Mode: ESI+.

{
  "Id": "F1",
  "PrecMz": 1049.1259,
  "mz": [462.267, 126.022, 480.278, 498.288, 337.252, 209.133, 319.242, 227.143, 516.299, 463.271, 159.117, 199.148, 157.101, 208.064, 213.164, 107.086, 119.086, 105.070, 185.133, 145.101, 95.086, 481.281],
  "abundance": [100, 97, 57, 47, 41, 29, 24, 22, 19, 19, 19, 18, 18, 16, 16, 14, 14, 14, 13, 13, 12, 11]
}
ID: By mass alone: 159.117 C12H15+, 157.101 C12H13+, 145.101 C11H13+, 119.086 C9H11+, 107.086 C8H11+, 105.070 C8H9+, 95.086 C7H11+. Eluted at 5.8 min.

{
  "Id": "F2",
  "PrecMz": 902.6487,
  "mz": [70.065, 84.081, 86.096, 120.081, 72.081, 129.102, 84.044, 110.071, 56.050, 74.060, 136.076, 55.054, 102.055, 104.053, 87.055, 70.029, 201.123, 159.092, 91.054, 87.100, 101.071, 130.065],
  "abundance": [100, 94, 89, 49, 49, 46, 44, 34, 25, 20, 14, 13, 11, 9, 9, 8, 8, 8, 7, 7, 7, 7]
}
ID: By mass alone: 159.092 C10H11N2+, 136.076 C8H10NO+, 130.065 C9H8N+, 129.102 C6H13N2O+, 120.081 C8H10N+, 110.071 C5H8N3+, 102.055 C4H8NO2+, 101.071 C4H9N2O+, 91.054 C7H7+, 87.055 C3H7N2O+, 86.096 C5H12N+, 84.081 C5H10N+, 84.044 C4H6NO+, 74.060 C3H8NO+, 72.081 C4H10N+, 70.065 C4H8N+, 70.029 C3H4NO+, 56.050 C3H6N+, 55.054 C4H7+. Commonly read as 120.081 (phenylalanine immonium), 110.071 (histidine immonium), 86.096 (leucine or isoleucine immonium), though other structures fit. Eluted at 5.3 min.

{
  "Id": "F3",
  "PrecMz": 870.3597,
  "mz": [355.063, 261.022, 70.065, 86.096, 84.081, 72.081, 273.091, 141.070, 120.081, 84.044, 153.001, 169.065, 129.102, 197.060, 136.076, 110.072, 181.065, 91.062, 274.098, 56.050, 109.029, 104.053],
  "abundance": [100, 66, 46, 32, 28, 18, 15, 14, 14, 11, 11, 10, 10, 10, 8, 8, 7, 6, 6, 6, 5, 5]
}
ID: By mass alone: 141.070 C11H9+, 136.076 C8H10NO+, 129.102 C6H13N2O+, 120.081 C8H10N+, 110.072 C5H8N3+, 86.096 C5H12N+, 84.081 C5H10N+, 84.044 C4H6NO+, 72.081 C4H10N+, 70.065 C4H8N+, 56.050 C3H6N+. Commonly read as 86.096 (leucine or isoleucine immonium), 84.081 (lysine or pipecolate immonium), 70.065 (proline immonium), though other structures fit. Eluted at 5.4 min.

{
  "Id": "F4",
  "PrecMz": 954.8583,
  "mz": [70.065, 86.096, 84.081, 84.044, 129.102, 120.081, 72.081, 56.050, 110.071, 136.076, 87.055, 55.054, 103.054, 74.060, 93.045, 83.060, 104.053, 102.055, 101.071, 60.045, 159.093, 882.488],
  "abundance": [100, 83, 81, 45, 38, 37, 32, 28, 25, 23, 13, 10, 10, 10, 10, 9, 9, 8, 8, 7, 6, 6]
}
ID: By mass alone: 136.076 C8H10NO+, 129.102 C6H13N2O+, 120.081 C8H10N+, 110.071 C5H8N3+, 103.054 C8H7+, 102.055 C4H8NO2+, 101.071 C4H9N2O+, 93.045 C5H5N2+, 87.055 C3H7N2O+, 86.096 C5H12N+, 84.081 C5H10N+, 84.044 C4H6NO+, 83.060 C4H7N2+, 74.060 C3H8NO+, 72.081 C4H10N+, 70.065 C4H8N+, 60.045 C2H6NO+, 56.050 C3H6N+, 55.054 C4H7+. Commonly read as 136.076 (tyrosine immonium), 120.081 (phenylalanine immonium), 110.071 (histidine immonium), though other structures fit. Eluted at 5.5 min.

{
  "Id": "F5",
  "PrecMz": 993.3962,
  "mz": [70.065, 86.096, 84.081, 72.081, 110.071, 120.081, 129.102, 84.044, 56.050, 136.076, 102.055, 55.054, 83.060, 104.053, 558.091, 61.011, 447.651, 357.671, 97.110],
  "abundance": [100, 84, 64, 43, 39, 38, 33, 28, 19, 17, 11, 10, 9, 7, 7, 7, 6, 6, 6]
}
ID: By mass alone: 136.076 C8H10NO+, 129.102 C6H13N2O+, 120.081 C8H10N+, 110.071 C5H8N3+, 102.055 C4H8NO2+, 86.096 C5H12N+, 84.081 C5H10N+, 84.044 C4H6NO+, 83.060 C4H7N2+, 72.081 C4H10N+, 70.065 C4H8N+, 56.050 C3H6N+, 55.054 C4H7+. Commonly read as 136.076 (tyrosine immonium), 120.081 (phenylalanine immonium), 110.071 (histidine immonium), though other structures fit. Eluted at 5.3 min.

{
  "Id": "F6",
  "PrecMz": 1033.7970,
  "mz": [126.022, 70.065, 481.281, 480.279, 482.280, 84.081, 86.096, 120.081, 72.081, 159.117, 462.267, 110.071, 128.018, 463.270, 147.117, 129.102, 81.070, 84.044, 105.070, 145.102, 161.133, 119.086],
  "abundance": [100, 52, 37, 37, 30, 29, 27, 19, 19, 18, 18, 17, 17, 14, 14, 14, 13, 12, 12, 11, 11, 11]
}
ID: By mass alone: 161.133 C12H17+, 159.117 C12H15+, 147.117 C11H15+, 145.102 C11H13+, 129.102 C6H13N2O+, 120.081 C8H10N+, 119.086 C9H11+, 110.071 C5H8N3+, 105.070 C8H9+, 86.096 C5H12N+, 84.081 C5H10N+, 84.044 C4H6NO+, 81.070 C6H9+, 72.081 C4H10N+, 70.065 C4H8N+. Commonly read as 120.081 (phenylalanine immonium), 110.071 (histidine immonium), 86.096 (leucine or isoleucine immonium), though other structures fit. Eluted at 5.2 min.

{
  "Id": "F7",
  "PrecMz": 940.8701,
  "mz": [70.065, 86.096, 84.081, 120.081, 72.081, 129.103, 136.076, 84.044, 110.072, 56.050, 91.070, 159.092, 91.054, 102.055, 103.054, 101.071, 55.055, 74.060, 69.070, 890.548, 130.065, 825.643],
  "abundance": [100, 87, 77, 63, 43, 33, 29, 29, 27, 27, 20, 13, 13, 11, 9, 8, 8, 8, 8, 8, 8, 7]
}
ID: By mass alone: 159.092 C10H11N2+, 136.076 C8H10NO+, 130.065 C9H8N+, 129.103 C6H13N2O+, 120.081 C8H10N+, 110.072 C5H8N3+, 103.054 C8H7+, 102.055 C4H8NO2+, 101.071 C4H9N2O+, 91.054 C7H7+, 86.096 C5H12N+, 84.081 C5H10N+, 84.044 C4H6NO+, 74.060 C3H8NO+, 72.081 C4H10N+, 70.065 C4H8N+, 69.070 C5H9+, 56.050 C3H6N+, 55.055 C4H7+. Commonly read as 136.076 (tyrosine immonium), 120.081 (phenylalanine immonium), 110.072 (histidine immonium), though other structures fit. Eluted at 5.3 min.

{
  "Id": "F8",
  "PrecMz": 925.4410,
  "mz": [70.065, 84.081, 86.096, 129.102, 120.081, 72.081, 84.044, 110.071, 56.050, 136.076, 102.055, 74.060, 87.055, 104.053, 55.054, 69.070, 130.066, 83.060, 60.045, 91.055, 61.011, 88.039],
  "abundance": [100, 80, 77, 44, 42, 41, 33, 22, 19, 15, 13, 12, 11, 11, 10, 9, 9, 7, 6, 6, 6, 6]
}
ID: By mass alone: 136.076 C8H10NO+, 130.066 C9H8N+, 129.102 C6H13N2O+, 120.081 C8H10N+, 110.071 C5H8N3+, 102.055 C4H8NO2+, 91.055 C7H7+, 88.039 C3H6NO2+, 87.055 C3H7N2O+, 86.096 C5H12N+, 84.081 C5H10N+, 84.044 C4H6NO+, 83.060 C4H7N2+, 74.060 C3H8NO+, 72.081 C4H10N+, 70.065 C4H8N+, 69.070 C5H9+, 60.045 C2H6NO+, 56.050 C3H6N+, 55.054 C4H7+. Commonly read as 136.076 (tyrosine immonium), 120.081 (phenylalanine immonium), 110.071 (histidine immonium), though other structures fit. Eluted at 5.3 min.

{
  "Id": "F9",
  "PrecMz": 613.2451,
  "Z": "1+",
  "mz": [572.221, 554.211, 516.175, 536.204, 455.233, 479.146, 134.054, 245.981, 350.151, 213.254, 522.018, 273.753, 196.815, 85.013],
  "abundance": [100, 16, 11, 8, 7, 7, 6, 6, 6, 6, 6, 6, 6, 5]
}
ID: Candidate ion formulas, none certain: C32H36F3N4O3S+ 0.14. Eluted at 6.0 min.

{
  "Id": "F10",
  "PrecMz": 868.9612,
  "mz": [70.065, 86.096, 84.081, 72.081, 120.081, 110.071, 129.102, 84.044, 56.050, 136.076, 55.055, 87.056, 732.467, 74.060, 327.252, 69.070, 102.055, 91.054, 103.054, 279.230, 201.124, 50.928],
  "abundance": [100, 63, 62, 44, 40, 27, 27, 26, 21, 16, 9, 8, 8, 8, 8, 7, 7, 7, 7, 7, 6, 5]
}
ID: By mass alone: 136.076 C8H10NO+, 129.102 C6H13N2O+, 120.081 C8H10N+, 110.071 C5H8N3+, 103.054 C8H7+, 102.055 C4H8NO2+, 91.054 C7H7+, 87.056 C3H7N2O+, 86.096 C5H12N+, 84.081 C5H10N+, 84.044 C4H6NO+, 74.060 C3H8NO+, 72.081 C4H10N+, 70.065 C4H8N+, 69.070 C5H9+, 56.050 C3H6N+, 55.055 C4H7+. Commonly read as 136.076 (tyrosine immonium), 120.081 (phenylalanine immonium), 110.071 (histidine immonium), though other structures fit. Eluted at 5.4 min.

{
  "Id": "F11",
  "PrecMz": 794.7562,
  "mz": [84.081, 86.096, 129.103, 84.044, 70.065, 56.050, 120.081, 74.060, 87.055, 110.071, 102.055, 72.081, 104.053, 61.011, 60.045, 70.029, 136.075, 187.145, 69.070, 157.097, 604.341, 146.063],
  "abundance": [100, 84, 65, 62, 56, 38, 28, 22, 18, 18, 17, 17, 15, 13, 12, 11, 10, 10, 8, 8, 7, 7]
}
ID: By mass alone: 157.097 C7H13N2O2+, 136.075 C8H10NO+, 129.103 C6H13N2O+, 120.081 C8H10N+, 110.071 C5H8N3+, 102.055 C4H8NO2+, 87.055 C3H7N2O+, 86.096 C5H12N+, 84.081 C5H10N+, 84.044 C4H6NO+, 74.060 C3H8NO+, 72.081 C4H10N+, 70.065 C4H8N+, 70.029 C3H4NO+, 69.070 C5H9+, 60.045 C2H6NO+, 56.050 C3H6N+. Commonly read as 120.081 (phenylalanine immonium), 110.071 (histidine immonium), 86.096 (leucine or isoleucine immonium), though other structures fit. Eluted at 6.0 min.

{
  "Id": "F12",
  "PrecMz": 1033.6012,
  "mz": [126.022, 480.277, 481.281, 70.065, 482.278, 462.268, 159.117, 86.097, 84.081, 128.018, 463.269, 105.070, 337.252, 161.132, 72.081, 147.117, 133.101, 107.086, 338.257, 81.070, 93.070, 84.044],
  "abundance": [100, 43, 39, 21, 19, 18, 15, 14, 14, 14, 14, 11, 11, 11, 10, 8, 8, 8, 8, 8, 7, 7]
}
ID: Tentative composition C52H91N2O14S2+. What was isolated is the M+2 isotope of that ion. Estimated probability 0.85. Eluted at 5.2 min.

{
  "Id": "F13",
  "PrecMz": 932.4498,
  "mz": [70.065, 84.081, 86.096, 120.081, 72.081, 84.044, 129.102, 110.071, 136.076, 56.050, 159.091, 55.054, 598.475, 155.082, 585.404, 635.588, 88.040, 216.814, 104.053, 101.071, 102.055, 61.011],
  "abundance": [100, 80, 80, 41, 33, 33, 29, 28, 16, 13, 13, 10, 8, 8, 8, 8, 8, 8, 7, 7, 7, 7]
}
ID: By mass alone: 155.082 C7H11N2O2+, 136.076 C8H10NO+, 129.102 C6H13N2O+, 120.081 C8H10N+, 110.071 C5H8N3+, 102.055 C4H8NO2+, 101.071 C4H9N2O+, 88.040 C3H6NO2+, 86.096 C5H12N+, 84.081 C5H10N+, 84.044 C4H6NO+, 72.081 C4H10N+, 70.065 C4H8N+, 56.050 C3H6N+, 55.054 C4H7+. Commonly read as 136.076 (tyrosine immonium), 120.081 (phenylalanine immonium), 110.071 (histidine immonium), though other structures fit. Eluted at 5.4 min.

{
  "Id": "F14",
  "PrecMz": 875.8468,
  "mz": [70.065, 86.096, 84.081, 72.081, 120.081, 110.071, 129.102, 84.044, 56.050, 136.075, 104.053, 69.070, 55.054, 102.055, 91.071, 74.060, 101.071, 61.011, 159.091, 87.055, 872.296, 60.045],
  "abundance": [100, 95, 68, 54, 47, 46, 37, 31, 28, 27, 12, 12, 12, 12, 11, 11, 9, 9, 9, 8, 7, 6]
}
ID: By mass alone: 159.091 C10H11N2+, 136.075 C8H10NO+, 129.102 C6H13N2O+, 120.081 C8H10N+, 110.071 C5H8N3+, 102.055 C4H8NO2+, 101.071 C4H9N2O+, 87.055 C3H7N2O+, 86.096 C5H12N+, 84.081 C5H10N+, 84.044 C4H6NO+, 74.060 C3H8NO+, 72.081 C4H10N+, 70.065 C4H8N+, 69.070 C5H9+, 60.045 C2H6NO+, 56.050 C3H6N+, 55.054 C4H7+. Commonly read as 136.075 (tyrosine immonium), 120.081 (phenylalanine immonium), 110.071 (histidine immonium), though other structures fit. Eluted at 5.3 min.

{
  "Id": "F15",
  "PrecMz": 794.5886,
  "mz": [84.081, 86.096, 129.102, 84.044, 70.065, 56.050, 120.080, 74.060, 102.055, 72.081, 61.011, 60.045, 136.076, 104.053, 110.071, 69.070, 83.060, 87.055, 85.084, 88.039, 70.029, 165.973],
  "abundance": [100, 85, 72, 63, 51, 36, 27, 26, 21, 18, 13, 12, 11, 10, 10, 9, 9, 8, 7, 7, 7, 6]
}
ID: By mass alone: 136.076 C8H10NO+, 129.102 C6H13N2O+, 120.080 C8H10N+, 110.071 C5H8N3+, 102.055 C4H8NO2+, 88.039 C3H6NO2+, 87.055 C3H7N2O+, 86.096 C5H12N+, 84.081 C5H10N+, 84.044 C4H6NO+, 83.060 C4H7N2+, 74.060 C3H8NO+, 72.081 C4H10N+, 70.065 C4H8N+, 70.029 C3H4NO+, 69.070 C5H9+, 60.045 C2H6NO+, 56.050 C3H6N+. Commonly read as 120.080 (phenylalanine immonium), 86.096 (leucine or isoleucine immonium), 84.081 (lysine or pipecolate immonium), though other structures fit. Eluted at 6.0 min.

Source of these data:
Source: Mus musculus
Acquired on: Q Exactive
Material: ileum
Extract: 70% methanol
Project: BAAT knockout mouse metabolome
Accession: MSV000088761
